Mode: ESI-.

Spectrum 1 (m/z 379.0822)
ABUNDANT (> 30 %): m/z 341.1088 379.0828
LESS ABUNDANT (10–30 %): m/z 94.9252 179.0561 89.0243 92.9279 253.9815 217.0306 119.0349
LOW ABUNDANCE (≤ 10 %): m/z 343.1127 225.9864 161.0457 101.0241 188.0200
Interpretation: No annotation.

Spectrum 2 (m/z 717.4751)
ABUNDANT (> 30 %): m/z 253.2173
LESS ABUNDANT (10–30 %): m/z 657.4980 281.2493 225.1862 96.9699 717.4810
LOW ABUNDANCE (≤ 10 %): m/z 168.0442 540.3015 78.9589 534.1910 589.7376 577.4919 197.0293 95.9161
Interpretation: Ion formula probably C38H70O10P-. Confidence 0.58.
Fragment ions: 78.9589 = O3P-; 96.9699 = H2O4P-; 225.1862 = C14H25O2-; 253.2173 = C16H29O2-; 281.2493 = C18H33O2-

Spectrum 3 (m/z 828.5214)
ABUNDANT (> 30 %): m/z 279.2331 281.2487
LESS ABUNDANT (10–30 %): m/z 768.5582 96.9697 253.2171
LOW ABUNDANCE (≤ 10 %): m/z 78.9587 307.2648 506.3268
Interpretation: Ion formula probably C47H75NO9P-. Confidence 0.64.
Fragment ions: 78.9587 = O3P-; 96.9697 = H2O4P-; 253.2171 = C16H29O2-; 279.2331 = C18H31O2-; 281.2487 = C18H33O2-; 307.2648 = C20H35O2-
Chance of each structure for C47H76NO9P [M-H]-: CCC=CCC=CCC=CCC=CCC=CCC=CCCC(=O)NCCOP(=O)(O)OCC(COC(=O)CCCCCCCC=CC=CCCCCCC)OC(C)=O (0.16); CCC=CCC=CCC=CCC=CCC=CCC=CCCC(=O)NCCOP(=O)(O)OCC(COC(C)=O)OC(=O)CCCCCCCC=CC=CCCCCCC (0.09); CCC=CCC=CCC=CCC=CCC=CCC=CCCC(=O)NCCOP(=O)(O)OCC(COC(=O)CCCCCCCC=CCC=CCCCCC)OC(C)=O (0.07); CCC=CCC=CCC=CCC=CCC=CCC=CCCC(=O)NCCOP(=O)(O)OCC(COC(C)=O)OC(=O)CCCCCCCC=CCC=CCCCCC (0.04); none of these (0.64)

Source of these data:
Species: Homo sapiens
Mass spectrometer: Thermo Q Exactive Orbitrap
Strain: LNCaP AI
Material: LNCaP AI cells
Extract: butanol-methanol (1:1)
Method: negative polarity, reversed-phase C18
Sample: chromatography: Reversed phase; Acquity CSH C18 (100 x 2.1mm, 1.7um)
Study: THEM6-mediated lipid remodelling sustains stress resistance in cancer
